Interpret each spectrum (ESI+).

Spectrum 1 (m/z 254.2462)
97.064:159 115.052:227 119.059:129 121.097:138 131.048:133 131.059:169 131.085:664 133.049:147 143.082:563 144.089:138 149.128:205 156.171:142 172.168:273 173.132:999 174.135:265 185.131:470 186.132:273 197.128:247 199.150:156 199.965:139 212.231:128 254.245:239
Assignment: Formula: undetermined. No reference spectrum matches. Retention time: 6.7 min.

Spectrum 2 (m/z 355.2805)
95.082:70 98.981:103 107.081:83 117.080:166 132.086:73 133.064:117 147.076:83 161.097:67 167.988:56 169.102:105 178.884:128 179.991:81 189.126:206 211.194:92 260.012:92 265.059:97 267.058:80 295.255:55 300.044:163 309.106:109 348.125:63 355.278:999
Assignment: Fragments with one fitting formula: 147.076 C5H11N2O3+, 107.081 C3H11N2O2+. Formula: undetermined. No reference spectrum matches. Retention time: 7.0 min.

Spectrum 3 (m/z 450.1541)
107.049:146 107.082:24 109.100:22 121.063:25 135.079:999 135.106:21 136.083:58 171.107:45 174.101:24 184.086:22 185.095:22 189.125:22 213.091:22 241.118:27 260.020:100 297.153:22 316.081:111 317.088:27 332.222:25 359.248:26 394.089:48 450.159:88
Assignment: Tentative composition C26H28NO2S2+. Some main peaks are unassigned, so the spectrum may be mixed. Retention time: 7.0 min.

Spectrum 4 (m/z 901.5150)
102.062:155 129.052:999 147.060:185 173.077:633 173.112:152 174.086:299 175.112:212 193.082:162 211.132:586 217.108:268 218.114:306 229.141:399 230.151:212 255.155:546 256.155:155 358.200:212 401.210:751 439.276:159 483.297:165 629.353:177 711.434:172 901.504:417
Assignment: Formula: undetermined. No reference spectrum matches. Retention time: 7.3 min.

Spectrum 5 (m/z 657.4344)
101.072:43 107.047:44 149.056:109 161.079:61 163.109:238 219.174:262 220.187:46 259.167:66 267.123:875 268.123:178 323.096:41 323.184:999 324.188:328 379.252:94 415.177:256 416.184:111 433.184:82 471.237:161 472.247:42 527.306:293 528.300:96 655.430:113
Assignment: [M+H]+ of C39H60O8; best candidate, uncertain: CC(C)(C)c1cc(CCC(=O)OCC(CO)(CO)COC(=O)CCc2cc(C(C)(C)C)c(O)c(C(C)(C)C)c2)cc(C(C)(C)C)c1O. Likely class: Benzene and substituted derivatives. Estimated probability 0.63. Retention time: 7.5 min.
Ranked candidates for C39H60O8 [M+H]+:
- 0.63 CC(C)(C)c1cc(CCC(=O)OCC(CO)(CO)COC(=O)CCc2cc(C(C)(C)C)c(O)c(C(C)(C)C)c2)cc(C(C)(C)C)c1O
- 0.07 CC(C)(C)c1cc(CCC(=O)OCC(C)(COC(=O)CCc2cc(C(C)(C)C)c(O)c(C(C)(C)C)c2)C(O)O)cc(C(C)(C)C)c1O
- 0.30 none of these
Peak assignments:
- m/z 219.174 C15H23O+
- m/z 267.123 C14H19O5+
- m/z 323.184 C18H27O5+
- m/z 415.177 C23H27O7+
- m/z 416.184 C23H28O7+•
- m/z 433.184 C23H29O8+
- m/z 471.237 C27H35O7+

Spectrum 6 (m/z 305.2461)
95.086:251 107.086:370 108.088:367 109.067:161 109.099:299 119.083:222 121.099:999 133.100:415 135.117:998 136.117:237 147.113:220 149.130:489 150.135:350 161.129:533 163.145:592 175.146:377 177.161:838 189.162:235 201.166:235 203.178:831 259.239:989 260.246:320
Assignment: Ion formula C20H33O2+; adduct and structure open. Some main peaks are unassigned, so the spectrum may be mixed. Retention time: 7.5 min.

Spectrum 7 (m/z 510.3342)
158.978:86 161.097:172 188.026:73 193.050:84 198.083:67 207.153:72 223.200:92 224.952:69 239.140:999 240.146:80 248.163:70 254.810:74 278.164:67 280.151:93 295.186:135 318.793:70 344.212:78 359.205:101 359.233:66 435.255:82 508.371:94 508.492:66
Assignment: Tentative composition C35H44NO2+. This scan alone may not settle the call. Some main peaks are unassigned, so the spectrum may be mixed. Retention time: 7.6 min.

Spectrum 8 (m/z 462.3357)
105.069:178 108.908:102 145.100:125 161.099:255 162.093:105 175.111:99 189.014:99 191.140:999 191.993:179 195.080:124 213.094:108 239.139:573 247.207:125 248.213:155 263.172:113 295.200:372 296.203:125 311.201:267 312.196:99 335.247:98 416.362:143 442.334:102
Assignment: Tentative composition C31H44NO2+. This scan alone may not settle the call. Some main peaks are unassigned, so the spectrum may be mixed. Retention time: 7.6 min.

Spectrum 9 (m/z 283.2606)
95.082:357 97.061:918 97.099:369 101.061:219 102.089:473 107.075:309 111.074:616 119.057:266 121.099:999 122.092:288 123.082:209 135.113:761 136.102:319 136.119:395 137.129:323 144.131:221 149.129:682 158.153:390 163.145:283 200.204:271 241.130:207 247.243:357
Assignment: Ion formula C18H35O2+; adduct and structure open. This scan alone may not settle the call. Some main peaks are unassigned, so the spectrum may be mixed. Retention time: 7.8 min.

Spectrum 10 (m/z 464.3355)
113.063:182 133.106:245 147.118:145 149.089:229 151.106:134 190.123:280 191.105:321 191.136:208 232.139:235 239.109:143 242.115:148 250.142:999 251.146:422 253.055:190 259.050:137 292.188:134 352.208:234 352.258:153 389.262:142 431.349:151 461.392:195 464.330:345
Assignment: Tentative composition C27H46NO5+. This scan alone may not settle the call. Some main peaks are unassigned, so the spectrum may be mixed. Retention time: 8.0 min.

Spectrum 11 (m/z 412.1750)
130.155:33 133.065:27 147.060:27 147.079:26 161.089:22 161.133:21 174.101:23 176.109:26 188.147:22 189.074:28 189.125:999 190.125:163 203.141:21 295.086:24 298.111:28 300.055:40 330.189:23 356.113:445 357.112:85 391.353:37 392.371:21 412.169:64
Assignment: Likely metal adduct ion. Estimated probability 0.54. Retention time: 8.2 min.

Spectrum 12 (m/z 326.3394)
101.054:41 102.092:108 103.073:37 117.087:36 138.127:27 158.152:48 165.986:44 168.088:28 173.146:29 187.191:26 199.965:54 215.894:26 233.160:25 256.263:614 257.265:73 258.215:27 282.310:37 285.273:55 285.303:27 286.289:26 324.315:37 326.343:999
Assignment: [M+H]+ of C21H43NO; a weak lead is amylamine-C16:0, CCCCCCCCCCCCCCCC(=O)NCCCCC or something close to it. Estimated probability 0.65. Retention time: 8.2 min.
Peak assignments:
- m/z 102.092 C5H12NO+
- m/z 138.127 C9H16N+
- m/z 256.263 C16H34NO+
- m/z 326.343 C21H44NO+ (precursor)

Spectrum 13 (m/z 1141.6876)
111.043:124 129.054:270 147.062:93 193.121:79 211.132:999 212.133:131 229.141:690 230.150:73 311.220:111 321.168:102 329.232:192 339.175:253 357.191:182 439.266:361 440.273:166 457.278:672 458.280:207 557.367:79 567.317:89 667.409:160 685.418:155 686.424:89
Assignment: Ion C60H101O20+, likely [M+H]+ of C60H100O20; structure open. Estimated probability 0.74. Retention time: 8.3 min.
Peak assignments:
- m/z 111.043 C6H7O2+
- m/z 129.054 C6H9O3+
- m/z 193.121 C12H17O2+
- m/z 211.132 C12H19O3+
- m/z 311.220 C18H31O4+
- m/z 321.168 C18H25O5+
- m/z 329.232 C18H33O5+
- m/z 339.175 C25H23O+
- m/z 357.191 C18H29O7+
- m/z 440.273 C31H36O2+•
- m/z 457.278 C24H41O8+
- m/z 667.409 C36H59O11+
- m/z 685.418 C36H61O12+

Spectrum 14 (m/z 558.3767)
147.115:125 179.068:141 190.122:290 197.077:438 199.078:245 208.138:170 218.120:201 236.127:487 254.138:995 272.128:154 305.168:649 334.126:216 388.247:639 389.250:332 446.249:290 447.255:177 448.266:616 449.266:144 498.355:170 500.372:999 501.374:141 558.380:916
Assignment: Losses from the precursor: C2H4O2 to 498.355. Formula: undetermined. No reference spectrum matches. Retention time: 8.4 min.

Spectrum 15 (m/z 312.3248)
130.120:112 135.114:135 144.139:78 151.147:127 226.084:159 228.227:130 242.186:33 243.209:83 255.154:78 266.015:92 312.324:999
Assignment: Ion formula C20H42NO+; adduct and structure open. This scan alone may not settle the call. Retention time: 8.4 min.

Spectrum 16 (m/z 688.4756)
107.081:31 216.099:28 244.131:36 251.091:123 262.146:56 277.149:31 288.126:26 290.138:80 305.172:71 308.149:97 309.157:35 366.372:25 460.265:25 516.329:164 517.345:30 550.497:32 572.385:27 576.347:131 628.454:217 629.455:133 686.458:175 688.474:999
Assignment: Losses from the precursor: C2H4O2 to 628.454. Fragments with one fitting formula: 107.081 C3H11N2O2+. Formula: undetermined. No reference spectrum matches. Retention time: 8.8 min.

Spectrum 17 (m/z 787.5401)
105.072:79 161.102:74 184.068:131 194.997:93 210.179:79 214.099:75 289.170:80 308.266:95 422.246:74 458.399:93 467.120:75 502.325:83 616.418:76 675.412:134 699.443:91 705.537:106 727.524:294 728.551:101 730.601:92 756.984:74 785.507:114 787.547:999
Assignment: Losses from the precursor: C2H4O2 to 727.524. Formula: undetermined. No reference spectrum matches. Retention time: 8.9 min.

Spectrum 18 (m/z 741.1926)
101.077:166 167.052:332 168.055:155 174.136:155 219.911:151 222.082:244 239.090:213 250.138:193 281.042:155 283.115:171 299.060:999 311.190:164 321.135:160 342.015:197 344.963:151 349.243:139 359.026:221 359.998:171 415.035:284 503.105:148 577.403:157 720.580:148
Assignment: Likely siloxane background ion. This scan alone may not settle the call. Estimated probability 0.93. Retention time: 9.1 min.

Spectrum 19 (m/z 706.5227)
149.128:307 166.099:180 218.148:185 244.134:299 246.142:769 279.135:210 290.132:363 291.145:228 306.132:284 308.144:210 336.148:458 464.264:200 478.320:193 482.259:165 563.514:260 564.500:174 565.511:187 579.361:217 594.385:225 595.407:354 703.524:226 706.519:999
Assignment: Fragments with one fitting formula: 149.128 C6H17N2O2+. Formula: undetermined. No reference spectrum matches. Retention time: 9.3 min.

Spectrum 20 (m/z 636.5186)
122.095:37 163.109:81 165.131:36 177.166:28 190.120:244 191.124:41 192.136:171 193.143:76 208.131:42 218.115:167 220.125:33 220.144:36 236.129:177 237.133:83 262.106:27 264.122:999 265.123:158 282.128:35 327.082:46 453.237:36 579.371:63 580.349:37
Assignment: Formula candidates: C38H70NO6+, score 0.51. Top candidate: [M+NH4]+ of C38H66O6. If C38H70NO6+: main product ions: 264.122 C14H18NO4+, 236.129 C13H18NO3+, 193.143 C9H21O4+. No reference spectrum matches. Retention time: 9.6 min.

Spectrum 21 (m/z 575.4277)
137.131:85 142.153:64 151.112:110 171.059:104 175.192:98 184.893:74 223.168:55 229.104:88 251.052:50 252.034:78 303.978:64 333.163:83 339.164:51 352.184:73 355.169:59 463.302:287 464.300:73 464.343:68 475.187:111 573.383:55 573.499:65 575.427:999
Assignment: Tentative composition C33H60NaO6+. This scan alone may not settle the call. Retention time: 9.7 min.

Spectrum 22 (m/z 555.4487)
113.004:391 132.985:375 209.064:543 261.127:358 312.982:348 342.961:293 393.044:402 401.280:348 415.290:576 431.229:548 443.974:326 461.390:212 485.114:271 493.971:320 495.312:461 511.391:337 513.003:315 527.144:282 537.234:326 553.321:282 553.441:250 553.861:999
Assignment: Tentative composition C31H65NaO4P+. This scan alone may not settle the call. Some main peaks are unassigned, so the spectrum may be mixed. Retention time: 10.5 min.

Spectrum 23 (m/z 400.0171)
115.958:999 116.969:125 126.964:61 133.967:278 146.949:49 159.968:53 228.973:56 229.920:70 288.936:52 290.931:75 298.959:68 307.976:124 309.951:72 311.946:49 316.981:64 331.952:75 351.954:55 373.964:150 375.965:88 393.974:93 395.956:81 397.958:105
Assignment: Formula: undetermined. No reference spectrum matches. Retention time: 12.8 min.

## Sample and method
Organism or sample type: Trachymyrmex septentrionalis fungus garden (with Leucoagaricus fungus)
MS platform: maXis
Sample: health: healthy; latitude and longitude as deposited: 34.39 N, 79.00 W; setting: North Carolina (colony collection site); material: fungus garden; method: UPLC C18 reversed phase, maXis Q-TOF, ESI positive; extract: dichloromethane-methanol 2:1
Data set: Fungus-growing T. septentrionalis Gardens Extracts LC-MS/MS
